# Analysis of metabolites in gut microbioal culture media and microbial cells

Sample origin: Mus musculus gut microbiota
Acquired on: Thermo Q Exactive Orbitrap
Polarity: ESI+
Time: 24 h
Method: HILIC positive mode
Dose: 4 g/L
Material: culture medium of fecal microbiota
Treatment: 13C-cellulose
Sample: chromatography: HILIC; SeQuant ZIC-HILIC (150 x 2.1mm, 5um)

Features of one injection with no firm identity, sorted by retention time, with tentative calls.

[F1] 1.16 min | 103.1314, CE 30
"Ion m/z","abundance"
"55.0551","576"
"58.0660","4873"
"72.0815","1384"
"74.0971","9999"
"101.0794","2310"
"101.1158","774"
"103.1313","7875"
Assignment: Tentative composition C6H16N+. The selected precursor is its M+1 isotope peak.

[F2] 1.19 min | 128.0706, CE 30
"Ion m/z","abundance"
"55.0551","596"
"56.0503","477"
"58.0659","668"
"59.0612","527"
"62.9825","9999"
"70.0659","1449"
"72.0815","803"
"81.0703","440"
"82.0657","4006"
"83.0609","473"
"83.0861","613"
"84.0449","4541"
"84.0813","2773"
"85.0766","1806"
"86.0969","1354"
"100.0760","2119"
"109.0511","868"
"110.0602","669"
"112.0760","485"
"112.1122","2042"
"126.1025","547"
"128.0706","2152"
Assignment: Composition C6H10NO2+; not identified further. The spectrum may be mixed.

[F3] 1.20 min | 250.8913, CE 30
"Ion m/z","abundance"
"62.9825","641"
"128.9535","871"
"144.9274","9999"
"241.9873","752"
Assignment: Reads as inorganic or metal-containing ion.

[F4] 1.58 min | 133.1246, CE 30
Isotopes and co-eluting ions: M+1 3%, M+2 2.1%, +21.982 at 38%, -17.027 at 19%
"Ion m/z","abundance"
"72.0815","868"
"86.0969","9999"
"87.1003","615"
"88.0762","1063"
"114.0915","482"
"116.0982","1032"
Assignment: Tentative composition C6H15N2O+. The selected precursor is its M+2 isotope peak.

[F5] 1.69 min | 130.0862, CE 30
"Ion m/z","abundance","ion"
"72.0815","964","C4H10N+ loss of C2H2O2"
"74.0243","1002","C2H4NO2+ loss of C4H8"
"82.0657","988","C5H8N+ loss of CH4O2"
"84.0449","9999","C4H6NO+ loss of C2H6O"
"84.0813","1171","C5H10N+ loss of CH2O2"
"85.0482","496",""
"86.0969","2335","C5H12N+ loss of CO2"
"87.0922","599",""
"88.0761","404","C4H10NO+ loss of C2H2O"
"100.0760","799","C5H10NO+ loss of CH2O"
"112.0759","1210","C6H10NO+ loss of H2O"
"112.1122","407",""
"114.0915","1788",""
"128.0706","577",""
"130.0862","1146","precursor"
Assignment: C6H12NO2+; most likely C6H11NO2 as [M+H]+. No structure assigned. The spectrum may be mixed.

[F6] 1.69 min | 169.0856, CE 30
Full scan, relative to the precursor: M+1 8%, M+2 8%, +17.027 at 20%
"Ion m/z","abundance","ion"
"81.0705","2406","C6H9+ loss of C3H4O3"
"86.0970","491",""
"95.0496","632","C6H7O+ loss of C3H6O2"
"107.0857","422","C8H11+ loss of CH2O3"
"109.0650","9999","C7H9O+ loss of C2H4O2"
"110.0684","1002",""
"111.0443","1490","C6H7O2+ loss of C3H6O"
"122.0964","542",""
"123.0805","3281","C8H11O+ loss of CH2O2"
"125.0962","440","C8H13O+ loss of CO2"
"141.0657","454",""
"167.1541","6533",""
"169.0858","1361","precursor"
Assignment: C9H13O3+; most likely C9H12O3 as [M+H]+. No structure assigned.

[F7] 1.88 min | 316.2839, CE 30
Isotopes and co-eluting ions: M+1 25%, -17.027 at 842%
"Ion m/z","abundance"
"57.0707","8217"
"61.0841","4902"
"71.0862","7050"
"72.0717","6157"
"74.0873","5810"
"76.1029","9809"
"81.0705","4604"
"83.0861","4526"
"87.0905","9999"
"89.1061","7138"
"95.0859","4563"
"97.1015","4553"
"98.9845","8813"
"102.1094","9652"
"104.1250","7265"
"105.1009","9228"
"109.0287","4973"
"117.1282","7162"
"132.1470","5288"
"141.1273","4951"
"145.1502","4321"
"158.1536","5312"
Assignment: Tentative composition C18H38NO3+. Some main peaks are unassigned, so the spectrum may be mixed.

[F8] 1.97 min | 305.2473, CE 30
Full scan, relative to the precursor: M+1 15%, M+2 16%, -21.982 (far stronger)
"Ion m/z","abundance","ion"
"57.0707","5654","C4H9+"
"67.0550","3811","C5H7+"
"69.0706","3296","C5H9+"
"71.0863","4843","C5H11+"
"81.0705","6723","C6H9+"
"83.0861","3340","C6H11+"
"87.0905","3935",""
"93.0703","4716","C7H9+"
"95.0859","5829","C7H11+"
"102.1093","5424",""
"107.0858","3867","C8H11+ loss of C12H22O2"
"109.1014","3964","C8H13+ loss of C12H20O2"
"117.1282","3547","C7H17O+ loss of C13H16O"
"121.1013","4890","C9H13+ loss of C11H20O2"
"123.1169","4321","C9H15+ loss of C11H18O2"
"129.0182","7138",""
"135.1168","4133","C10H15+ loss of C10H18O2"
"149.0960","5507","C10H13O+ loss of C10H20O"
"149.1324","3117","C11H17+ loss of C9H16O2"
"180.1017","9999",""
"267.2538","4206",""
"305.2472","4370","precursor"
Assignment: Composition C20H33O2+; not identified further.

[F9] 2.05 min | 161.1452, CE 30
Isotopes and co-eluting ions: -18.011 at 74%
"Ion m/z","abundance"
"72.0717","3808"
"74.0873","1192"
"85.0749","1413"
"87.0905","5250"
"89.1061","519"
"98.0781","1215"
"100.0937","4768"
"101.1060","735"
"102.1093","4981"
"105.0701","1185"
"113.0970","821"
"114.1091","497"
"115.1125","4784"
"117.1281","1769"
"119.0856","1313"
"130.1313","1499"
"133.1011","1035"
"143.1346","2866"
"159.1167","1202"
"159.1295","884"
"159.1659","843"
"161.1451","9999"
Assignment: Losses from the precursor: H2O to 143.1346. Formula: undetermined. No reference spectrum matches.

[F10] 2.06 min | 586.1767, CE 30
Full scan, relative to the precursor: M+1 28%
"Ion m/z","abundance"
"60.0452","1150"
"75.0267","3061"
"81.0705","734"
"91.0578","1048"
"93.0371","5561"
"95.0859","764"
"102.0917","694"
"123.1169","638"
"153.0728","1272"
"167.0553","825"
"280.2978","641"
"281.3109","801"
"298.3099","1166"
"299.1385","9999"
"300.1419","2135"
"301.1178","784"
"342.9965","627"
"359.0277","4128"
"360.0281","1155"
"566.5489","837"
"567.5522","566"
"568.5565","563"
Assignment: Tentative composition C25H32NO15+. The call may need more than this one scan.

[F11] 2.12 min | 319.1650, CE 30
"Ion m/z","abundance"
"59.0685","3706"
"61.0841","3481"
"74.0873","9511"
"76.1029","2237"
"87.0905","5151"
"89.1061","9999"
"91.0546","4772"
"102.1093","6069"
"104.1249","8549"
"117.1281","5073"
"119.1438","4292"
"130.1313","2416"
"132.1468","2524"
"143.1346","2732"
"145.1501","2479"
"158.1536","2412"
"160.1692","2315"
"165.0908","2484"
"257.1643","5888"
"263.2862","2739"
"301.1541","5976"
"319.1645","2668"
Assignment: Tentative composition C17H23N2O4+. The call may need more than this one scan. Some main peaks are unassigned, so the spectrum may be mixed. The spectrum may be mixed.

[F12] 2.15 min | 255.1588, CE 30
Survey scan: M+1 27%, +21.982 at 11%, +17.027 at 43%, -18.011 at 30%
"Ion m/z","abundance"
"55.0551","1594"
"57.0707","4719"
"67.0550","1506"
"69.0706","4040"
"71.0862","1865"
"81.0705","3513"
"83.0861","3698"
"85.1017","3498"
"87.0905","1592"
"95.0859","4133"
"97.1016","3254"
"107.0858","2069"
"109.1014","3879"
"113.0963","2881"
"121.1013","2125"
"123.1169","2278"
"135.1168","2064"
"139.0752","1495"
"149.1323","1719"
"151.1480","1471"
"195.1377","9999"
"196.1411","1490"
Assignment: Losses from the precursor: C2H4O2 to 195.1377, C5H8O4 to 123.1169, C6H10O4 to 109.1014. By mass alone: 151.1480 C11H19+, 149.1323 C11H17+, 135.1168 C10H15+, 123.1169 C9H15+, 121.1013 C9H13+, 109.1014 C8H13+, 107.0858 C8H11+, 97.1016 C7H13+, 95.0859 C7H11+, 85.1017 C6H13+, 83.0861 C6H11+, 81.0705 C6H9+, 71.0862 C5H11+, 69.0706 C5H9+, 67.0550 C5H7+, 57.0707 C4H9+, 55.0551 C4H7+. Formula: undetermined. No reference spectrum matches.

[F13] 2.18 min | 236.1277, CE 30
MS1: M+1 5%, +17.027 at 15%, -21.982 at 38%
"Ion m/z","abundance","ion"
"71.0498","1374","C4H7O+ loss of C9H11NO2"
"72.0814","1443","C4H10N+ loss of C9H8O3"
"81.0704","1106","C6H9+ loss of C7H9NO3"
"87.0905","1826",""
"91.0546","845","C7H7+ loss of C6H11NO3"
"95.0859","1427","C7H11+ loss of C6H7NO3"
"100.0936","900",""
"101.0695","1179",""
"102.1093","1782",""
"107.0857","912","C8H11+ loss of C5H7NO3"
"109.1013","1179","C8H13+ loss of C5H5NO3"
"115.1124","796","C7H15O+ loss of C6H3NO2"
"117.1281","896",""
"119.0492","3823","C8H7O+ loss of C5H11NO2"
"120.0808","9999","C8H10N+ loss of C5H8O3"
"121.0841","831",""
"121.1012","1494","C9H13+ loss of C4H5NO3"
"161.1322","861","C12H17+ loss of CHNO3"
"166.0860","6274","C9H12NO2+ loss of C4H6O"
"179.1427","831",""
"190.1223","3469","C12H16NO+ loss of CH2O2"
"236.1275","4704","precursor"
Assignment: Tentatively Phe-C4:0, CCCC(=O)NC(Cc1ccccc1)C(=O)O (C13H17NO3, [M+H]+).
Ranked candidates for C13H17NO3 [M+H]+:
  Phe-C4:0, CCCC(=O)NC(Cc1ccccc1)C(=O)O (0.50)
  2-(2-methylpropanoylamino)-3-phenylpropanoic acid, CC(C)C(=O)NC(Cc1ccccc1)C(=O)O (0.07)
  other (0.43)

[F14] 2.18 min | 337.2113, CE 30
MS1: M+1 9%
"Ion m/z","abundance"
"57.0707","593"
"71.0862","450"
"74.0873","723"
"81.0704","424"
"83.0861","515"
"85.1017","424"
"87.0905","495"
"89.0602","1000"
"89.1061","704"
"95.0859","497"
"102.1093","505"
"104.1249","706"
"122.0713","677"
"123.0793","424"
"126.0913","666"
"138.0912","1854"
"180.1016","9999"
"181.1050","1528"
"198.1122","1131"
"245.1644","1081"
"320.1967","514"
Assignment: By mass alone: 122.0713 C6H8N3+, 89.0602 C4H9O2+, 83.0861 C6H11+, 57.0707 C4H9+. Tentative formulas, best first: C18H29N2O4+ 0.45. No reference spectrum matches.

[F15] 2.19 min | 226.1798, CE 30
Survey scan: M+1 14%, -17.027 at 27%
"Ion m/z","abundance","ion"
"57.0707","3061","C4H9+ loss of C9H15NO2"
"69.0706","4621","C5H9+ loss of C8H15NO2"
"72.0717","5517",""
"81.0704","5292","C6H9+ loss of C7H15NO2"
"83.0860","5078","C6H11+ loss of C7H13NO2"
"87.0905","8744",""
"95.0859","6118","C7H11+ loss of C6H13NO2"
"97.1015","3249","C7H13+ loss of C6H11NO2"
"100.0760","5571","C5H10NO+ loss of C8H14O"
"100.0937","4987",""
"102.1093","3303",""
"107.0857","4057","C8H11+ loss of C5H13NO2"
"109.1014","4223","C8H13+ loss of C5H11NO2"
"115.1125","3374","C7H15O+ loss of C6H9NO"
"121.1012","4758","C9H13+ loss of C4H11NO2"
"145.1502","2778",""
"153.1384","3183",""
"160.1691","4316","C9H22NO+ loss of C4H2O"
"163.1478","4685","C12H19+ loss of CH5NO2"
"180.1743","8149","C12H22N+ loss of CH2O2"
"181.1332","9999",""
"226.1796","8554","precursor"
Assignment: Tentative composition C13H24NO2+.
Ranked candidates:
  CC(=O)C=CC12OC1(C)CCCC2(C)C as [M+NH4]+ (0.10)
  C=C(C)CCC1CC=[N+]([O-])OC1C(C)(C)C as [M+H]+ (0.03)
  other (0.87)

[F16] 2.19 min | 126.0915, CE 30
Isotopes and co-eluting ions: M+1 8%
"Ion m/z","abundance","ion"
"55.0551","662","C4H7+ loss of C3H5NO"
"67.0550","594","C5H7+ loss of C2H5NO"
"69.0706","1083","C5H9+ loss of C2H3NO"
"81.0704","1627","C6H9+ loss of CH3NO"
"83.0497","440","C5H7O+ loss of C2H5N"
"84.0813","9999","C5H10N+ loss of C2H2O"
"85.0846","522",""
"107.0857","441",""
"109.0650","496","C7H9O+ loss of NH3"
"109.1014","1457",""
"124.0843","739",""
"126.0914","556","precursor"
Assignment: C7H12NO+; most likely C7H11NO as [M+H]+. No structure assigned.

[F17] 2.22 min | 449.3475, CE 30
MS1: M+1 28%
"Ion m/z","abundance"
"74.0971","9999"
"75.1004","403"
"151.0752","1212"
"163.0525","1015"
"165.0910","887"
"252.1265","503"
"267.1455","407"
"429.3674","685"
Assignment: By mass alone: 74.0971 C4H12N+. Tentative formulas, best first: C25H45N4O3+ 0.30. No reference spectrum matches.

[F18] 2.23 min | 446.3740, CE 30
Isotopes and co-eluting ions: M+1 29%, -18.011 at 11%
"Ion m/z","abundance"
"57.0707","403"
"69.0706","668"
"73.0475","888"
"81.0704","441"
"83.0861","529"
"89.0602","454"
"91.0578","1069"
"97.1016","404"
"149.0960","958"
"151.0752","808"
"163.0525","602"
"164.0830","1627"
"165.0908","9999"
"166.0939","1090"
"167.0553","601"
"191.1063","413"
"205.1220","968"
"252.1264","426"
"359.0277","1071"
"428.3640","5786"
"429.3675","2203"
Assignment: Losses from the precursor: H2O to 428.3640. Tentative formulas, best first: C27H48N3O2+ 0.87; C25H53NO3P+ 0.12. Top candidate: [M+H]+ of C27H47N3O2. Assuming C27H48N3O2+: main product ions: 428.3640 C27H46N3O+, 205.1220 C13H17O2+, 191.1063 C12H15O2+, 165.0908 C10H13O2+, 164.0830 C8H10N3O+, 151.0752 C9H11O2+, 149.0960 C10H13O+, 97.1016 C7H13+, 83.0861 C6H11+, 81.0704 C6H9+, 69.0706 C5H9+, 57.0707 C4H9+. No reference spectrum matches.

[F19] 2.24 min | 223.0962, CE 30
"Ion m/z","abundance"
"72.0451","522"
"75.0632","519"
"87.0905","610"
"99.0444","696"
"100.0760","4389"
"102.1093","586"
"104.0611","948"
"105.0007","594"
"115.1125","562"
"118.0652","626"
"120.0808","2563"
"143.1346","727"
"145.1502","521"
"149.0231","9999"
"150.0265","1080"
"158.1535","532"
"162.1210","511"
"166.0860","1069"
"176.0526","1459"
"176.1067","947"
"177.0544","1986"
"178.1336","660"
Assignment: By mass alone: 120.0808 C8H10N+, 118.0652 C8H8N+, 115.1125 C7H15O+, 100.0760 C5H10NO+, 99.0444 C5H7O2+, 72.0451 C3H6NO+. Commonly read as 120.0808 (phenylalanine immonium), though other structures fit. Formula: undetermined. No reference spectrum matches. The spectrum may be mixed.

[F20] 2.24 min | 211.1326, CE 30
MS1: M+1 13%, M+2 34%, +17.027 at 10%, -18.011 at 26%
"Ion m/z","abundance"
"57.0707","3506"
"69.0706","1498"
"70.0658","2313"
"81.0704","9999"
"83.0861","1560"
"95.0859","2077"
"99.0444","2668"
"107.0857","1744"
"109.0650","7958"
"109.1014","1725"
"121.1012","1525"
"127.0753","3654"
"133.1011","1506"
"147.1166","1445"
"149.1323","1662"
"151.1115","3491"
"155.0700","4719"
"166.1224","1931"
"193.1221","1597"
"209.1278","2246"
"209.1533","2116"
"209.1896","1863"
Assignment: Losses from the precursor: H2O to 193.1221, C4H8 to 155.0700, C2H4O2 to 151.1115, CH2O2 + H2O to 147.1166. By mass alone: 149.1323 C11H17+, 147.1166 C11H15+, 133.1011 C10H13+, 121.1012 C9H13+, 109.1014 C8H13+, 107.0857 C8H11+, 99.0444 C5H7O2+, 95.0859 C7H11+, 83.0861 C6H11+, 81.0704 C6H9+, 69.0706 C5H9+, 57.0707 C4H9+. Formula: undetermined. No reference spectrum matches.

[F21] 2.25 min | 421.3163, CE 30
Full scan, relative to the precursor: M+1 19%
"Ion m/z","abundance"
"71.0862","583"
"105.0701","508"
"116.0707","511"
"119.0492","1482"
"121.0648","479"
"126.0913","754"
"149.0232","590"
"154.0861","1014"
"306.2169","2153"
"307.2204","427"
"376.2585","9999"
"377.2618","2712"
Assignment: Losses from the precursor: C2H7N to 376.2585. By mass alone: 116.0707 C5H10NO2+, 105.0701 C8H9+, 71.0862 C5H11+. Tentative formulas, best first: C23H41N4O3+ 0.39. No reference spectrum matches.

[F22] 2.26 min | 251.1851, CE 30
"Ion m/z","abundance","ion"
"57.0344","820","C3H5O+ loss of C9H22O4"
"59.0500","9999","C3H7O+ loss of C9H20O4"
"72.0717","460",""
"73.0654","469","C4H9O+ loss of C8H18O4"
"81.0704","440","C6H9+ loss of C6H18O5"
"87.0905","1082",""
"89.0601","585","C4H9O2+ loss of C8H18O3"
"95.0859","491","C7H11+ loss of C5H16O5"
"100.0937","571",""
"102.1093","1224",""
"114.0915","439",""
"115.1125","510","C7H15O+ loss of C5H12O4"
"117.0911","1144","C6H13O2+ loss of C6H14O3"
"117.1281","780","C7H17O+ loss of C5H10O4"
"123.0805","432","C8H11O+ loss of C4H16O4"
"130.1313","804",""
"143.1346","539",""
"145.1502","630",""
"146.0632","8691",""
"147.0666","442",""
"191.1427","737",""
"233.2483","891",""
Assignment: C12H27O5+; most likely C12H26O5 as [M+H]+. No structure assigned. The spectrum may be mixed.
Ranked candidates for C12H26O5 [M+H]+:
  Tetrapropylene glycol, CC(O)COC(C)COC(C)COC(C)CO (0.44)
  CC(O)COC(C)COCC(C)OCC(C)O (0.04)
  other (0.52)
